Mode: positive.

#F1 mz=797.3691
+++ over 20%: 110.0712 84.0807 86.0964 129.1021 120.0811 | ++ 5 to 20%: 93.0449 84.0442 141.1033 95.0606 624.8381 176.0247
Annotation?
Small ions: 129.1021 C6H13N2O+, 120.0811 C8H10N+, 110.0712 C5H8N3+, 95.0606 C5H7N2+, 93.0449 C5H5N2+, 86.0964 C5H12N+, 84.0807 C5H10N+, 84.0442 C4H6NO+. Possible markers: 120.0811 (phenylalanine immonium), 110.0712 (histidine immonium), 86.0964 (leucine or isoleucine immonium). The spectrum may be mixed. Eluted at 788 s. Collision energy 50.

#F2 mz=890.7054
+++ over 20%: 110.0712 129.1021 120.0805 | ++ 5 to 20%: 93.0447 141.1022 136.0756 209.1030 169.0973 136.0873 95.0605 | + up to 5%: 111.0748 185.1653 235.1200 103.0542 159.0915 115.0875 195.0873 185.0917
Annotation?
Small ions: 169.0973 C8H13N2O2+, 141.1022 C7H13N2O+, 136.0756 C8H10NO+, 129.1021 C6H13N2O+, 120.0805 C8H10N+, 110.0712 C5H8N3+, 95.0605 C5H7N2+, 93.0447 C5H5N2+. Possible markers: 120.0805 (phenylalanine immonium), 110.0712 (histidine immonium). The spectrum may be mixed. Eluted at 789 s. Collision energy 50.

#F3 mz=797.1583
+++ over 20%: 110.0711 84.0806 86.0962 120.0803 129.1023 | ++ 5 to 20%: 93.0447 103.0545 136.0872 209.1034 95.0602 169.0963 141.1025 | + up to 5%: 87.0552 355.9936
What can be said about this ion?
Small ions: 141.1025 C7H13N2O+, 136.0872 C7H10N3+, 129.1023 C6H13N2O+, 120.0803 C8H10N+, 110.0711 C5H8N3+, 103.0545 C8H7+, 95.0602 C5H7N2+, 93.0447 C5H5N2+, 86.0962 C5H12N+, 84.0806 C5H10N+. Possible markers: 120.0803 (phenylalanine immonium), 110.0711 (histidine immonium), 86.0962 (leucine or isoleucine immonium). The spectrum may be mixed. Eluted at 790 s. Collision energy 50.

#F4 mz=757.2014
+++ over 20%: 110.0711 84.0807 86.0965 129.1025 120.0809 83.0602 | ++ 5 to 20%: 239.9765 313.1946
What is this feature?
Small ions: 129.1025 C6H13N2O+, 120.0809 C8H10N+, 110.0711 C5H8N3+, 86.0965 C5H12N+, 84.0807 C5H10N+, 83.0602 C4H7N2+. Possible markers: 120.0809 (phenylalanine immonium), 110.0711 (histidine immonium), 86.0965 (leucine or isoleucine immonium). The spectrum may be mixed. Eluted at 790 s. Collision energy 50.

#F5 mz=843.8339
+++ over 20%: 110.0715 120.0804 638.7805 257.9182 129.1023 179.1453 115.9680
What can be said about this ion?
Small ions: 129.1023 C6H13N2O+, 120.0804 C8H10N+, 110.0715 C5H8N3+. Possible markers: 120.0804 (phenylalanine immonium), 110.0715 (histidine immonium). The spectrum may be mixed. Eluted at 790 s. Collision energy 50.

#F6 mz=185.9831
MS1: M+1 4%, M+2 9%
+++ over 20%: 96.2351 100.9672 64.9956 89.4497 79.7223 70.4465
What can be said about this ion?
Likely inorganic or metal-containing ion. This scan alone may not settle the call. Eluted at 794 s. Collision energy 50.

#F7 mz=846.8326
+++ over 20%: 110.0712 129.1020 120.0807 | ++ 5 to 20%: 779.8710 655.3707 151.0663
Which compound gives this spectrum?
Small ions: 129.1020 C6H13N2O+, 120.0807 C8H10N+, 110.0712 C5H8N3+. Possible markers: 120.0807 (phenylalanine immonium), 110.0712 (histidine immonium). The spectrum may be mixed. Eluted at 794 s. Collision energy 50.

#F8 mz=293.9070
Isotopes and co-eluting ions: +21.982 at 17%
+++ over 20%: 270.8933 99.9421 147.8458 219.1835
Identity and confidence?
Likely inorganic or metal-containing ion. Eluted at 795 s. Collision energy 50.

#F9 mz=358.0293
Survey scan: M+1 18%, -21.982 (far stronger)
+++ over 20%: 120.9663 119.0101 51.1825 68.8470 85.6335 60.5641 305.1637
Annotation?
Best ion formula, uncertain: C11H14NNaO9P+. Much of the strong signal is not assigned to this ion. Eluted at 796 s. Collision energy 50.

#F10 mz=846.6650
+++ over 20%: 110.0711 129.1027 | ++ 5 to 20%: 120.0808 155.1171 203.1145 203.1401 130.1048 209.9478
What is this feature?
Small ions: 120.0808 C8H10N+, 110.0711 C5H8N3+. Possible markers: 120.0808 (phenylalanine immonium), 110.0711 (histidine immonium). The spectrum may be mixed. Eluted at 797 s. Collision energy 50.

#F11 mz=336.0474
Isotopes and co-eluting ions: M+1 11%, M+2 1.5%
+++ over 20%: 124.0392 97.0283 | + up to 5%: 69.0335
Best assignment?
nicotinate mononucleotide, O=C([O-])c1ccc[n+](C2OC(COP(=O)(O)O)C(O)C2O)c1; C11H14NO9P, [M+H]+. No standard was run. Likely class: Pyrimidine nucleotides. Eluted at 799 s. Collision energy 50.
Structure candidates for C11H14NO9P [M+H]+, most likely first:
- nicotinate mononucleotide, O=C([O-])c1ccc[n+](C2OC(COP(=O)(O)O)C(O)C2O)c1, p=0.95
- not listed, p=0.05
Annotated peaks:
- 124.0392: C6H6NO2+ (piece *[n+]1cccc(C(=O)[O-])c1)
- 97.0283: C5H5O2+
- 69.0335: C4H5O+

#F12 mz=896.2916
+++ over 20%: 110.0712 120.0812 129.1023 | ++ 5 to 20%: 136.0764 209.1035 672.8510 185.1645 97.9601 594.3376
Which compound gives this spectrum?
Small ions: 129.1023 C6H13N2O+, 110.0712 C5H8N3+. Possible markers: 110.0712 (histidine immonium). The spectrum may be mixed. Eluted at 799 s. Collision energy 50.

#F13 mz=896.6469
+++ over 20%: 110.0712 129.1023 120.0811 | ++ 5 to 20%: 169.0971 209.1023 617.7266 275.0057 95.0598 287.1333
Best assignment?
Small ions: 169.0971 C8H13N2O2+, 129.1023 C6H13N2O+, 120.0811 C8H10N+, 110.0712 C5H8N3+, 95.0598 C5H7N2+. Possible markers: 120.0811 (phenylalanine immonium), 110.0712 (histidine immonium). The spectrum may be mixed. Eluted at 800 s. Collision energy 50.

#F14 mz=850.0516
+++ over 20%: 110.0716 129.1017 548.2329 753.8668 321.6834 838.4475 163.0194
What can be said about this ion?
Small ions: 129.1017 C6H13N2O+, 110.0716 C5H8N3+. Possible markers: 110.0716 (histidine immonium). The spectrum may be mixed. Eluted at 800 s. Collision energy 50.

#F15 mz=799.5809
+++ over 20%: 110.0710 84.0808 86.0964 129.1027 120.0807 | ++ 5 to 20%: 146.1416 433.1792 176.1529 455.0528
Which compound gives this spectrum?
Small ions: 120.0807 C8H10N+, 110.0710 C5H8N3+, 86.0964 C5H12N+, 84.0808 C5H10N+. Possible markers: 120.0807 (phenylalanine immonium), 110.0710 (histidine immonium), 86.0964 (leucine or isoleucine immonium). The spectrum may be mixed. Eluted at 801 s. Collision energy 50.

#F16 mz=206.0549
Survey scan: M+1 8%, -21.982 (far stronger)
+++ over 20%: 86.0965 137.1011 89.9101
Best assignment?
Ion formula C5H14NNaO4P+; adduct and structure open. This scan alone may not settle the call. Eluted at 802 s. Collision energy 50.

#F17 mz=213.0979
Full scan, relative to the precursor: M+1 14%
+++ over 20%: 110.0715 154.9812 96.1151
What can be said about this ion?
Best ion formula, uncertain: C8H13N4O3+. Likely class: Carboxylic acids and derivatives. Eluted at 806 s. Collision energy 50.
Structure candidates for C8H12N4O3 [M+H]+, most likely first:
- Histidylglycine, NC(Cc1c[nH]cn1)C(=O)NCC(=O)O, p=0.41
- Gly-his, NCC(=O)NC(Cc1cnc[nH]1)C(=O)O, p=0.03
- not listed, p=0.56
Annotated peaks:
- 110.0715: C5H8N3+

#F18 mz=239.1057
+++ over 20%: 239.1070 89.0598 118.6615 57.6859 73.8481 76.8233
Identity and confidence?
Best ion formula, uncertain: C8H19N2O4S+. This scan alone may not settle the call. The spectrum may be mixed. Eluted at 806 s. Collision energy 50.

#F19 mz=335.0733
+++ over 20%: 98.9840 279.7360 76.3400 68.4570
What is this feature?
Best ion formula, uncertain: C9H20O11P+. This scan alone may not settle the call. Much of the strong signal is not assigned to this ion. Eluted at 806 s. Collision energy 50.

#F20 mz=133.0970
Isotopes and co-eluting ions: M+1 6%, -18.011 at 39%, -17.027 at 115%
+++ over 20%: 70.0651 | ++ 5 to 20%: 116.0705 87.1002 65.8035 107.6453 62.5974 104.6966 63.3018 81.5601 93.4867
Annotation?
[M+H]+ of C5H12N2O2, probably Ornithine, NCCCC(N)C(=O)O. Likely class: Carboxylic acids and derivatives. Eluted at 807 s. Collision energy 50.
Structure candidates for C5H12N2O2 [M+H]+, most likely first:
- Ornithine, NCCCC(N)C(=O)O, p=0.82
- not listed, p=0.18
Annotated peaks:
- 116.0705: C5H10NO2+ (NH3 lost)
- 70.0651: C4H8N+ (CH5NO2 lost)

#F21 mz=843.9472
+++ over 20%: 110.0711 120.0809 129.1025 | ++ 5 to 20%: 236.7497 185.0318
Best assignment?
Small ions: 129.1025 C6H13N2O+, 120.0809 C8H10N+, 110.0711 C5H8N3+. Possible markers: 120.0809 (phenylalanine immonium), 110.0711 (histidine immonium). The spectrum may be mixed. Eluted at 807 s. Collision energy 50.

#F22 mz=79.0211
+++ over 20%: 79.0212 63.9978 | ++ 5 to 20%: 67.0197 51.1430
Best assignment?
[M+H]+ of C2H6OS, probably Dimethyl sulfoxide, C[S+](C)[O-]. This scan alone may not settle the call. Eluted at 811 s. Collision energy 50.
Structure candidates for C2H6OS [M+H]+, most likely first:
- Dimethyl sulfoxide, C[S+](C)[O-], p=0.84
- not listed, p=0.16

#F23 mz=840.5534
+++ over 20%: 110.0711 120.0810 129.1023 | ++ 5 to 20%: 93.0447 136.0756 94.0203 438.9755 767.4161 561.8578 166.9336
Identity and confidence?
Small ions: 136.0756 C8H10NO+, 129.1023 C6H13N2O+, 120.0810 C8H10N+, 110.0711 C5H8N3+, 93.0447 C5H5N2+. Possible markers: 120.0810 (phenylalanine immonium), 110.0711 (histidine immonium). The spectrum may be mixed. Eluted at 811 s. Collision energy 50.

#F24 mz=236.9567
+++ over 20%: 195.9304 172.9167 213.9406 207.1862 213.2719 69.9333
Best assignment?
Likely inorganic or metal-containing ion. Eluted at 812 s. Collision energy 50.

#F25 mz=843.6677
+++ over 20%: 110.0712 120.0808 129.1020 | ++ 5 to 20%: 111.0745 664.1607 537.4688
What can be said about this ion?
Small ions: 129.1020 C6H13N2O+, 120.0808 C8H10N+, 110.0712 C5H8N3+. Possible markers: 120.0808 (phenylalanine immonium), 110.0712 (histidine immonium). The spectrum may be mixed. Eluted at 813 s. Collision energy 50.

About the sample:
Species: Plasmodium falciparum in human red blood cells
MS platform: Thermo Orbitrap Exploris 240
This injection: health: infected; time: 12 h; material: red blood cells; dose: 41 µM; strain: PfD7-GFP; chromatography: HILIC; Atlantis Premier BEH Z-HILIC (100 x 2.1mm, 1.7um)
Study: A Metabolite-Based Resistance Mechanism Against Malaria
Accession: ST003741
